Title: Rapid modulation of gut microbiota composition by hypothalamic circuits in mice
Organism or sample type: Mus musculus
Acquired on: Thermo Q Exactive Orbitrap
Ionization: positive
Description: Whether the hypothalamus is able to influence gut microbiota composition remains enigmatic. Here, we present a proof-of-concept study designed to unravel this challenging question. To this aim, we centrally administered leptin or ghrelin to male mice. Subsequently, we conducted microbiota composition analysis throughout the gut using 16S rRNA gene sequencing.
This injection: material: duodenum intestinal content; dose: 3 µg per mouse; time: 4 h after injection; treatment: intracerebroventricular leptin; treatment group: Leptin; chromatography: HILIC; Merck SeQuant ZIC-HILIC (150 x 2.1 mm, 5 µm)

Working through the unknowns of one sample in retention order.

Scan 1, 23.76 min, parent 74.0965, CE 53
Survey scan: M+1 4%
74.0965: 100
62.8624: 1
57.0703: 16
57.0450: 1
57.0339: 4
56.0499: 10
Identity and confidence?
Ion formula C4H12N+; adduct and structure open. Class: Organonitrogen compounds. Estimated probability 1.00.
Fragment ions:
- 74.0965 = C4H12N+ precursor
- 57.0703 = C4H9+

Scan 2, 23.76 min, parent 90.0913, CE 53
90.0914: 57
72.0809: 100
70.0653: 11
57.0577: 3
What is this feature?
Likely Dimethylethanolamine, CN(C)CCO (C4H11NO, [M+H]+). Class: Organonitrogen compounds. Estimated probability 0.77. The spectrum may be mixed.
Chance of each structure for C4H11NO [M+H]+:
- 0.77 Dimethylethanolamine, CN(C)CCO
- 0.23 something else
Fragment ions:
- 90.0914 = C4H12NO+ precursor
- 72.0809 = C4H10N+

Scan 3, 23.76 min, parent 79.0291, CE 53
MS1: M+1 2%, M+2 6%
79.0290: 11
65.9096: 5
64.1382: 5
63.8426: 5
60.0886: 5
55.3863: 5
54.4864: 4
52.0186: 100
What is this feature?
Likely formula C4H2N2 ([M+H]+, ion C4H3N2+). Estimated probability 0.80.
Chance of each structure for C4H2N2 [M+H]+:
- 0.14 fumaronitrile, N#CC=CC#N
- 0.04 2,6-diazabicyclo[2.2.0]hexa-1(6),2,4-triene, c1nc2ncc1-2
- 0.82 something else
Fragment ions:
- 79.0290 = C4H3N2+ precursor
- 52.0186 = C3H2N+

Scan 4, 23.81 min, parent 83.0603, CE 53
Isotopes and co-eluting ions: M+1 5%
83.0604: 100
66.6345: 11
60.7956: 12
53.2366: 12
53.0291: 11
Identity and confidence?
Ion formula C4H7N2+; adduct and structure open. A better scan would help confirm this.

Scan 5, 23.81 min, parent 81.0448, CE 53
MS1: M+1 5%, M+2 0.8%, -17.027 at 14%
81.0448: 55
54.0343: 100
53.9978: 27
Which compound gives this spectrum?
Likely formula C4H4N2 ([M+H]+, ion C4H5N2+). Estimated probability 0.88.
Chance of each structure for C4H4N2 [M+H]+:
- 0.29 Pyrimidine, c1cncnc1
- 0.07 Pyridazine, c1ccnnc1
- 0.07 Pyrazine, c1cnccn1
- 0.57 something else
Fragment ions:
- 81.0448 = C4H5N2+ precursor
- 54.0343 = C3H4N+

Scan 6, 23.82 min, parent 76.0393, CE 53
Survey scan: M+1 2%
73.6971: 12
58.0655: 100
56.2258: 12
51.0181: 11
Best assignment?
Ion formula C2H6NO2+; adduct and structure open. A better scan would help confirm this. Some main peaks are unassigned, so the spectrum may be mixed.

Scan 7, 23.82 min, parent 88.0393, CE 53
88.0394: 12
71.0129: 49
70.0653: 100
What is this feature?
Ion formula C3H6NO2+; adduct and structure open. The spectrum may be mixed.

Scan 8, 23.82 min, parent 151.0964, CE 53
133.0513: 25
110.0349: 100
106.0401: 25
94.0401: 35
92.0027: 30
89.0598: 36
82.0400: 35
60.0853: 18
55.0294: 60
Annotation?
Likely formula C6H14O4 ([M+H]+, ion C6H15O4+). The spectrum may be mixed.

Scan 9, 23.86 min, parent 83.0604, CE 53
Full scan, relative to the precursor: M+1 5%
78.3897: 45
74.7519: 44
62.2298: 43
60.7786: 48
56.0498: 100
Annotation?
Ion formula C4H7N2+; adduct and structure open. A better scan would help confirm this. Some main peaks are unassigned, so the spectrum may be mixed.

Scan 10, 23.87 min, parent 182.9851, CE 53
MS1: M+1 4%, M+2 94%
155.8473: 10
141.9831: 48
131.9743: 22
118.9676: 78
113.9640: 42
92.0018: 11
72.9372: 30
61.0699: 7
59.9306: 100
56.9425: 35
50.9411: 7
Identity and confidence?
Reads as inorganic or metal-containing ion. Estimated probability 0.80.

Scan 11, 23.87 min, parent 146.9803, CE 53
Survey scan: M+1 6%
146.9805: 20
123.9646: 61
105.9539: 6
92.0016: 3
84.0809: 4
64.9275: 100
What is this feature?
Reads as inorganic or metal-containing ion. Estimated probability 0.80.

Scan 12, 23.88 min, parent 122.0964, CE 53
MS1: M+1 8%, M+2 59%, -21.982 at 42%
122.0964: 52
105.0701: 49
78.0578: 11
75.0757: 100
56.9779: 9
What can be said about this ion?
Ion formula C8H12N+; adduct and structure open.

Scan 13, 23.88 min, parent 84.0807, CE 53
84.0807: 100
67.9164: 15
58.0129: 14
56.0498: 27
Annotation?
Likely formula C5H9N ([M+H]+, ion C5H10N+). The spectrum may be mixed.

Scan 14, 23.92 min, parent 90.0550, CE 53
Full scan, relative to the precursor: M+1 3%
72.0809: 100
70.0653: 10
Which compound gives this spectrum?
Ion formula C3H8NO2+; adduct and structure open. Some main peaks are unassigned, so the spectrum may be mixed.

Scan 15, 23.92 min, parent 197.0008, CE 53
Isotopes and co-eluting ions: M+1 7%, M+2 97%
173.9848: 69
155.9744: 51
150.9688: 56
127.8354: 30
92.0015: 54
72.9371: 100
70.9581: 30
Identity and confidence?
Reads as inorganic or metal-containing ion. Estimated probability 0.80.

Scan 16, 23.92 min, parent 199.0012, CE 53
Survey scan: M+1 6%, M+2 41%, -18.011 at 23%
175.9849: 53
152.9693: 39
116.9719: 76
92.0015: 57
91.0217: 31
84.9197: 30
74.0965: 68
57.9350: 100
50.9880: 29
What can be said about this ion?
Reads as inorganic or metal-containing ion. A better scan would help confirm this. Estimated probability 0.78.

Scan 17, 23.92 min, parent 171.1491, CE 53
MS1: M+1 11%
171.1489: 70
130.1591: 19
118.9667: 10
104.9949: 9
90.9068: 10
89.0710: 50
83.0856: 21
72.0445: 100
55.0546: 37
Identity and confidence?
Likely formula C9H18N2O ([M+H]+, ion C9H19N2O+). Estimated probability 0.87.
Chance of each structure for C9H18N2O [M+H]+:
- 0.27 3-Cyclohexyl-1,1-dimethylurea, CN(C)C(=O)NC1CCCCC1
- 0.73 something else
Fragment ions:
- 171.1489 = C9H19N2O+ precursor
- 89.0710 = C3H9N2O+
- 83.0856 = C6H11+
- 72.0445 = C3H6NO+
- 55.0546 = C4H7+

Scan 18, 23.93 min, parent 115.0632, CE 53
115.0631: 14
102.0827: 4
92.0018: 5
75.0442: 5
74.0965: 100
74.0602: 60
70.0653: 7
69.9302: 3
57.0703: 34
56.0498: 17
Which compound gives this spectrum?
Fragments with one fitting formula: 75.0442 C3H7O2+, 74.0602 C3H8NO+, 70.0653 C4H8N+, 57.0703 C4H9+, 56.0498 C3H6N+. The spectrum may be mixed.

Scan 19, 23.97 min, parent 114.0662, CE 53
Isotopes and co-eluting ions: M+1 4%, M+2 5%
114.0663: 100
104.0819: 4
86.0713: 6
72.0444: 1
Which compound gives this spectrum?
Likely Creatinine, CN1CC(=O)NC1=N (C4H7N3O, [M+H]+). Estimated probability 0.71.
Chance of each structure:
- 0.71 Creatinine, CN1CC(=O)NC1=N as [M+H]+
- 0.05 Creatine, CN(CC(=O)O)C(=N)N as [M+H-H2O]+
- 0.24 something else
Fragment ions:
- 114.0663 = C4H8N3O+ precursor
- 86.0713 = C3H8N3+
- 72.0444 = C3H6NO+

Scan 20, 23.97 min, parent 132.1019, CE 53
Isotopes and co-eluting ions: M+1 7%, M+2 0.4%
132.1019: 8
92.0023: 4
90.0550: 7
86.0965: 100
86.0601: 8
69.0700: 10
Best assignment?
[M+H]+ of C6H13NO2; a weak lead is Leucine, CC(C)CC(N)C(=O)O or something close to it. Class: Carboxylic acids and derivatives. Estimated probability 0.55.
Chance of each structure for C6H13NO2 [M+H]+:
- 0.39 Leucine, CC(C)CC(N)C(=O)O
- 0.10 Isoleucine, CCC(C)C(N)C(=O)O
- 0.51 something else
Fragment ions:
- 132.1019 = C6H14NO2+ precursor
- 90.0550 = C3H8NO2+
- 86.0965 = C5H12N+
- 86.0601 = C4H8NO+
- 69.0700 = C5H9+

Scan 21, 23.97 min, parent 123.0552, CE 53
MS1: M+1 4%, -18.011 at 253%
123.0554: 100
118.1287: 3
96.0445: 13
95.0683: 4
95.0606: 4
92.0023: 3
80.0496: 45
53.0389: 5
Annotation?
Likely Nicotinamide, NC(=O)c1cccnc1 (C6H6N2O, [M+H]+). Class: Pyridines and derivatives. Estimated probability 0.89.
Chance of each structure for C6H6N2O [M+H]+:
- 0.89 Nicotinamide, NC(=O)c1cccnc1
- 0.04 Isonicotinamide, NC(=O)c1ccncc1
- 0.07 something else
Fragment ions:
- 123.0554 = C6H7N2O+ precursor
- 96.0445 = C5H6NO+
- 95.0606 = C5H7N2+
- 80.0496 = C5H6N+
- 53.0389 = C4H5+

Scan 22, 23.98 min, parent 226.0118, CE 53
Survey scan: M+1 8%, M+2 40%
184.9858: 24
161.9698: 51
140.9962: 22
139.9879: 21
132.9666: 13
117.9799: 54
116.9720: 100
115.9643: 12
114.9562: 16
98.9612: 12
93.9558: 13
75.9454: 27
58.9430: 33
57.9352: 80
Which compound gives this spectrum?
Reads as inorganic or metal-containing ion. Estimated probability 0.80.

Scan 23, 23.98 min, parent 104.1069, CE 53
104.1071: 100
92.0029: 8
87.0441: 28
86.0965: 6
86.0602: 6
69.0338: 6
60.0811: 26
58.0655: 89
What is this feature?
[M]+ of C5H14NO; a weak lead is Choline, C[N+](C)(C)CCO or something close to it. Class: Organonitrogen compounds. Estimated probability 0.65. The spectrum may be mixed.
Chance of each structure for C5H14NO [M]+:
- 0.46 Choline, C[N+](C)(C)CCO
- 0.54 something else
Fragment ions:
- 104.1071 = C5H14NO+ precursor
- 86.0965 = C5H12N+
- 60.0811 = C3H10N+
- 58.0655 = C3H8N+

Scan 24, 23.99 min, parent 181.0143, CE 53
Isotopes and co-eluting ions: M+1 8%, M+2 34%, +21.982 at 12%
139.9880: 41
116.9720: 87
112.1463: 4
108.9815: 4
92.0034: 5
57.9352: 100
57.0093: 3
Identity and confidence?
Reads as inorganic or metal-containing ion. Estimated probability 0.80.

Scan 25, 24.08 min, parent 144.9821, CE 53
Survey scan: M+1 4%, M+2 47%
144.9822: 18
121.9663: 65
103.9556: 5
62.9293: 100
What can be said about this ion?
Reads as inorganic or metal-containing ion. Estimated probability 0.80.

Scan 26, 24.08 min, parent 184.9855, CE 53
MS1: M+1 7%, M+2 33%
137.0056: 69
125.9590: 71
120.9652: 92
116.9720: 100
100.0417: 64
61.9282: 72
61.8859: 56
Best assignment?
Reads as inorganic or metal-containing ion. Estimated probability 0.65.

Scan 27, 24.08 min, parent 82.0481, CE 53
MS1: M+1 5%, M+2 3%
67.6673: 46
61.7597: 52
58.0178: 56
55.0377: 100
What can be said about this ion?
Ion formula C4H5N2+; adduct and structure open. What was isolated is the M+1 isotope of that ion.

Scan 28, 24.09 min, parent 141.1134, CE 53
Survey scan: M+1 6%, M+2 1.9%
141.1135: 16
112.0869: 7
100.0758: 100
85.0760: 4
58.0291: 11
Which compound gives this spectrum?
Tentative composition C6H13N4+.

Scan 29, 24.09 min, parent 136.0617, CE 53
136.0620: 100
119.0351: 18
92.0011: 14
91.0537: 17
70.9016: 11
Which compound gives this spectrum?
Ion formula C5H6N5+; adduct and structure open.
